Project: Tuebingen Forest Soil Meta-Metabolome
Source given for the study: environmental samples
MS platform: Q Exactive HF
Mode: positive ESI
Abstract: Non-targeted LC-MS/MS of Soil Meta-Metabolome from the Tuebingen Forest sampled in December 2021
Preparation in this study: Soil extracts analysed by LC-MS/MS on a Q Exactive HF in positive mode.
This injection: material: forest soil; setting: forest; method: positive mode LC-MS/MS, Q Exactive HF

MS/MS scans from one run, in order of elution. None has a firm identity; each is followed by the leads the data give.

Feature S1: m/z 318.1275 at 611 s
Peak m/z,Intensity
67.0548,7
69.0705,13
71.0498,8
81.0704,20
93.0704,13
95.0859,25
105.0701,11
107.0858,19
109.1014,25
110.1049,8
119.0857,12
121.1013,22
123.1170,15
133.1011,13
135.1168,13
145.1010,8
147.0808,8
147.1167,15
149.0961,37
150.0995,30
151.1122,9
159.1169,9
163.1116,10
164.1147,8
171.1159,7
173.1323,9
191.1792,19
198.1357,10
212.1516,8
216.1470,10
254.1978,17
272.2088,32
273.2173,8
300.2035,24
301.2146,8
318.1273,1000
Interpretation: Fragments with one fitting formula: 163.1116 C11H15O+, 151.1122 C10H15O+, 119.0857 C9H11+, 109.1014 C8H13+, 107.0858 C8H11+, 105.0701 C8H9+, 95.0859 C7H11+, 93.0704 C7H9+, 81.0704 C6H9+, 67.0548 C5H7+.

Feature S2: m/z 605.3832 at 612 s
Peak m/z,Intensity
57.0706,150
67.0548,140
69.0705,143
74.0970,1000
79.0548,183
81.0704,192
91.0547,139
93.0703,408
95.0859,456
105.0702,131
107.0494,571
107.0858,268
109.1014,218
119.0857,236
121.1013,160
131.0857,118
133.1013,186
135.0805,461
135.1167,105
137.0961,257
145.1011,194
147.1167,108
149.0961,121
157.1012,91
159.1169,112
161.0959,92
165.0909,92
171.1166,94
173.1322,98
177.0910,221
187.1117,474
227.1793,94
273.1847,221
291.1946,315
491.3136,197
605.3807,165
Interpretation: Fragments with one fitting formula: 171.1166 C13H15+, 161.0959 C11H13O+, 157.1012 C12H13+, 137.0961 C9H13O+, 135.0805 C9H11O+, 119.0857 C9H11+, 109.1014 C8H13+, 107.0858 C8H11+, 107.0494 C7H7O+, 105.0702 C8H9+, 95.0859 C7H11+, 93.0703 C7H9+, 91.0547 C7H7+, 81.0704 C6H9+, 79.0548 C6H7+, 74.0970 C4H12N+.

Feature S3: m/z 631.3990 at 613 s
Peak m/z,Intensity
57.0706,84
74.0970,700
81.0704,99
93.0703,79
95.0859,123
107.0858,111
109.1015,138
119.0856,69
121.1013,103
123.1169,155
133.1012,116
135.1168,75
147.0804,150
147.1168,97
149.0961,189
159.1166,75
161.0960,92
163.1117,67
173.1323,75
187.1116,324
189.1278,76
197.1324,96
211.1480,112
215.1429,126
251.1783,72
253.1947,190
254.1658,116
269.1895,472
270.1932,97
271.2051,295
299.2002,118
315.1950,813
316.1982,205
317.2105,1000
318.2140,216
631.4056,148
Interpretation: Ion formula C40H55O6+; adduct and structure open. This ion alone may not settle the call.
Peak formulas, by exact mass: 57.0706 C4H9+; 81.0704 C6H9+; 93.0703 C7H9+; 95.0859 C7H11+; 107.0858 C8H11+; 109.1015 C8H13+; 119.0856 C9H11+; 147.0804 C10H11O+; 161.0960 C11H13O+; 163.1117 C11H15O+; 187.1116 C13H15O+; 189.1278 C13H17O+; 197.1324 C15H17+; 211.1480 C16H19+; 215.1429 C15H19O+; 253.1947 C19H25+; 269.1895 C19H25O+; 271.2051 C19H27O+; 299.2002 C20H27O2+; 315.1950 C20H27O3+; 631.4056 precursor

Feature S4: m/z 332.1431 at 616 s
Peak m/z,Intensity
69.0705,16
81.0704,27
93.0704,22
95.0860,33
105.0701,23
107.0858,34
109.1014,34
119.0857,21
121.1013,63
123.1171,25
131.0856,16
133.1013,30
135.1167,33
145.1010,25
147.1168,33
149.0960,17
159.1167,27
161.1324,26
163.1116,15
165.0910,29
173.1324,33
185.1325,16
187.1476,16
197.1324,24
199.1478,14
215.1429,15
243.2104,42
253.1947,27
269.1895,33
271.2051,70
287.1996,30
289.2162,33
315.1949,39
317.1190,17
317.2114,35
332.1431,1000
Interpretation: Fragments with one fitting formula: 163.1116 C11H15O+, 161.1324 C12H17+, 119.0857 C9H11+, 109.1014 C8H13+, 107.0858 C8H11+, 105.0701 C8H9+, 95.0860 C7H11+, 93.0704 C7H9+, 81.0704 C6H9+.

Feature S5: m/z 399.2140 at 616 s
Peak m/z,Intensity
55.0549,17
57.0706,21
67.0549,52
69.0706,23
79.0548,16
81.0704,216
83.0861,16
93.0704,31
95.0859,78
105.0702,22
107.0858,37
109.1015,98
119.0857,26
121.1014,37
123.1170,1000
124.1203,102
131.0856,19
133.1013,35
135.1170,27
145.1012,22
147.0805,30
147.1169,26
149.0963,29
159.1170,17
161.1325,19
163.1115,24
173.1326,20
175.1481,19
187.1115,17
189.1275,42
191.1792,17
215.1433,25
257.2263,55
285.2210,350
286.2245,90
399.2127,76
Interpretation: Ion C22H32NaO5+, likely [M+Na]+ of C22H32O5; structure open. This scan alone may not settle the call.
Peak formulas, by exact mass: 67.0549 C5H7+; 81.0704 C6H9+; 95.0859 C7H11+; 109.1015 C8H13+; 189.1275 C13H17O+; 257.2263 C19H29+ loss of C3H3NaO5; 285.2210 C20H29O+ loss of C2H3NaO4; 399.2127 precursor

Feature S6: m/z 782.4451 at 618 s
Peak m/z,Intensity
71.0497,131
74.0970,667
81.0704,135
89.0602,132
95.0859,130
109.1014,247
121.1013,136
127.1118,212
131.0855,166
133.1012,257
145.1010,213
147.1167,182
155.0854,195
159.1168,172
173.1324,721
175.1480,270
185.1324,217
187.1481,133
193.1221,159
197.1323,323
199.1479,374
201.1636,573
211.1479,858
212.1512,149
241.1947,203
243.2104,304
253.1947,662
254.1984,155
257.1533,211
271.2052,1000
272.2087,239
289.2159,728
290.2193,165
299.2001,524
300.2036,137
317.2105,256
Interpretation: Fragments with one fitting formula: 155.0854 C12H11+, 127.1118 C8H15O+, 109.1014 C8H13+, 95.0859 C7H11+, 89.0602 C4H9O2+, 81.0704 C6H9+, 74.0970 C4H12N+, 71.0497 C4H7O+.

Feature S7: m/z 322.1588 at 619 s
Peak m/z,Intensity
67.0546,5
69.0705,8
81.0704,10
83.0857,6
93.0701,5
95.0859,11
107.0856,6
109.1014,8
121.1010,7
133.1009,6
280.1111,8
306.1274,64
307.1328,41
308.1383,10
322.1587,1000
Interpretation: Fragments with one fitting formula: 109.1014 C8H13+, 107.0856 C8H11+, 95.0859 C7H11+, 93.0701 C7H9+, 83.0857 C6H11+, 81.0704 C6H9+, 67.0546 C5H7+.

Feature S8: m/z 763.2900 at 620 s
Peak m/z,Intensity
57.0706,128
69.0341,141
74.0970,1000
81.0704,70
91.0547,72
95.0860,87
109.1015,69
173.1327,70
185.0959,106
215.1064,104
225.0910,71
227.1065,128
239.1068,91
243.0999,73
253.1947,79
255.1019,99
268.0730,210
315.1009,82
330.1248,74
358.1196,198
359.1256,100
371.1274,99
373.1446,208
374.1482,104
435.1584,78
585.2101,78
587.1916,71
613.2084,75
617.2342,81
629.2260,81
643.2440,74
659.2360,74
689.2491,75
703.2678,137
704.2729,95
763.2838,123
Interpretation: Fragments with one fitting formula: 109.1015 C8H13+, 95.0860 C7H11+, 91.0547 C7H7+, 81.0704 C6H9+.

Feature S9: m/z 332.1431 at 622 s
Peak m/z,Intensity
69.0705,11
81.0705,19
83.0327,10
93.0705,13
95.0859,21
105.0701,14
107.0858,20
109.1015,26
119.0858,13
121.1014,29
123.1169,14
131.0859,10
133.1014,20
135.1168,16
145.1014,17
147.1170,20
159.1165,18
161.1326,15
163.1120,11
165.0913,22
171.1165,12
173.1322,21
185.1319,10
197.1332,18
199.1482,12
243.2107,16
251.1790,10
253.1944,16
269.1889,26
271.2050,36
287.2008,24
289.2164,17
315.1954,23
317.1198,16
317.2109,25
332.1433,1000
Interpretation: Fragments with one fitting formula: 165.0913 C10H13O2+, 163.1120 C11H15O+, 161.1326 C12H17+, 119.0858 C9H11+, 109.1015 C8H13+, 107.0858 C8H11+, 105.0701 C8H9+, 95.0859 C7H11+, 81.0705 C6H9+.

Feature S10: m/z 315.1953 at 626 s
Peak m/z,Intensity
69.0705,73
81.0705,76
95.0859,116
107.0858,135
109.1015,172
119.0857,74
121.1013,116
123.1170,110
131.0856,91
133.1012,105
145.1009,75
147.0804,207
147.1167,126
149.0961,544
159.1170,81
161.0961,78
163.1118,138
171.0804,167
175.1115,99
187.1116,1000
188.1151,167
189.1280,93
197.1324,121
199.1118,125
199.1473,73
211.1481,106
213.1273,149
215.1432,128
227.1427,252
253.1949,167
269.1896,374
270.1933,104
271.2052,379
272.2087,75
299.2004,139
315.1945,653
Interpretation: Tentatively CC(C)c1ccc2c(c1)C(=O)CC1C(C)(C(=O)O)CCCC21C or a related isomer (C20H26O3, [M+H]+).
Peak formulas, by exact mass: 69.0705 C5H9+; 81.0705 C6H9+; 95.0859 C7H11+; 107.0858 C8H11+; 109.1015 C8H13+; 119.0857 C9H11+ loss of C11H16O3; 147.0804 C10H11O+ loss of C10H16O2; 161.0961 C11H13O+ loss of C9H14O2; 163.1118 C11H15O+ loss of C9H12O2; 171.0804 C12H11O+ loss of C8H16O2; 175.1115 C12H15O+ loss of C8H12O2; 187.1116 C13H15O+ loss of C7H12O2; 189.1280 C13H17O+ loss of C7H10O2; 197.1324 C15H17+ loss of C5H10O3; 199.1118 C14H15O+ loss of C6H12O2; 211.1481 C16H19+ loss of C4H8O3; 213.1273 C15H17O+ loss of C5H10O2; 215.1432 C15H19O+ loss of C5H8O2; 227.1427 C16H19O+ loss of C4H8O2; 253.1949 C19H25+ loss of CH2O3; 269.1896 C19H25O+ loss of CH2O2; 271.2052 C19H27O+ loss of CO2; 315.1945 precursor
Structure candidates for C20H26O3 [M+H]+, most likely first: CC(C)c1ccc2c(c1)C(=O)CC1C(C)(C(=O)O)CCCC21C, p=13%; CC(C)c1ccc2c(c1)C(=O)CC1C(C)(OC=O)CCCC21C, p=5%; C=C(CO)c1ccc2c(c1)CCC1C(C)(C(=O)O)CCCC21C, p=5%; something else, p=77%

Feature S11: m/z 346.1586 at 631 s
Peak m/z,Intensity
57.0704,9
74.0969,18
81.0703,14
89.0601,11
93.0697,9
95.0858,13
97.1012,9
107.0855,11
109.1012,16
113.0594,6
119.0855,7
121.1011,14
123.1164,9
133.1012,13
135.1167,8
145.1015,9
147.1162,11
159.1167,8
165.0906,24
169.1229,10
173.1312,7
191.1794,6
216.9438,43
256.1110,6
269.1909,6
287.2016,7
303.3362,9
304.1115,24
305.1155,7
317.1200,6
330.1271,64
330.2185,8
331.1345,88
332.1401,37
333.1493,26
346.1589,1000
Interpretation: Precursor loses C3H6 to 304.1115. Fragments with one fitting formula: 119.0855 C9H11+, 113.0594 C6H9O2+, 109.1012 C8H13+, 107.0855 C8H11+, 97.1012 C7H13+, 95.0858 C7H11+, 93.0697 C7H9+, 89.0601 C4H9O2+, 81.0703 C6H9+, 74.0969 C4H12N+, 57.0704 C4H9+.

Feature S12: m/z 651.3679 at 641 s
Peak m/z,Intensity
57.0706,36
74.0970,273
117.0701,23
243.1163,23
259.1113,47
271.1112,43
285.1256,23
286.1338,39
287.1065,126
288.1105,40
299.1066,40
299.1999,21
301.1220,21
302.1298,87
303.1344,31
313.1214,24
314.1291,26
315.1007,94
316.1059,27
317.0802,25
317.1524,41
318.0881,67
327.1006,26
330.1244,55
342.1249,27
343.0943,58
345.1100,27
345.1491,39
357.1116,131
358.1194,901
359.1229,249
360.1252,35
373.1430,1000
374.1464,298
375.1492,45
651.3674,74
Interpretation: Fragments with one fitting formula: 74.0970 C4H12N+.

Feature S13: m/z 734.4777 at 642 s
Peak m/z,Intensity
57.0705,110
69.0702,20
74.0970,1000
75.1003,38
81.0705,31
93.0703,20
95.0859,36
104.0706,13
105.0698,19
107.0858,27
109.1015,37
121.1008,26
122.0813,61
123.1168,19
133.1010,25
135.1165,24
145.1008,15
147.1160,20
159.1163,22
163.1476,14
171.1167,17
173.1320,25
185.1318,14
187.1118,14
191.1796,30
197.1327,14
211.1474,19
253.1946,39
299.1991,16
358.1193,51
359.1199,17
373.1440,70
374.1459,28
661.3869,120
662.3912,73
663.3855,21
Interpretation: Fragments with one fitting formula: 122.0813 C4H12NO3+, 74.0970 C4H12N+.

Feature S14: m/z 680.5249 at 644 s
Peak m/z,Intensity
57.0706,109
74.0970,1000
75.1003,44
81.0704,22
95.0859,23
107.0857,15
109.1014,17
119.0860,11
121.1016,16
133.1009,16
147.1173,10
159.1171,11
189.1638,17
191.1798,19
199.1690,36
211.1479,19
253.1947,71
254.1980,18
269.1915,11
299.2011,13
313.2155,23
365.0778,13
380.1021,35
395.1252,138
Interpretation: Best ion formula, uncertain: C43H70NO5+.
Peak formulas, by exact mass: 57.0706 C4H9+; 253.1947 C19H25+

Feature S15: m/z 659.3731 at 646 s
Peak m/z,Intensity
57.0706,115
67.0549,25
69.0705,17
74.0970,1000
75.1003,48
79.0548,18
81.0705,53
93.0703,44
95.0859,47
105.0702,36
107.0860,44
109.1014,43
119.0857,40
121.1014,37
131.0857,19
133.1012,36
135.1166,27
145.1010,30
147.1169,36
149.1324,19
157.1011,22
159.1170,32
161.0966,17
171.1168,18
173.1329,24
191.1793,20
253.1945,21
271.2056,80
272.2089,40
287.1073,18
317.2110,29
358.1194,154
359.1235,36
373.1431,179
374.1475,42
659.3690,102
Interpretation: Fragments with one fitting formula: 81.0705 C6H9+, 74.0970 C4H12N+.

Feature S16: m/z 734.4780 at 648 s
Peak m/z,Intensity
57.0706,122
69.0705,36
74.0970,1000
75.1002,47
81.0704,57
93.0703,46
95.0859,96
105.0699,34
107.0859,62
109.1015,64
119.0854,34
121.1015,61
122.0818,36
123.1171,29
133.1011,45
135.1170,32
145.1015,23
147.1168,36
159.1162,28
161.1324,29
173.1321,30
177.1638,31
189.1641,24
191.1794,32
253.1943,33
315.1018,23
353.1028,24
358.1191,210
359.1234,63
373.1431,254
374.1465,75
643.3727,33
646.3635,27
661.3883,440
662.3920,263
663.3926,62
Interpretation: Fragments with one fitting formula: 109.1015 C8H13+, 107.0859 C8H11+, 95.0859 C7H11+, 81.0704 C6H9+, 74.0970 C4H12N+.
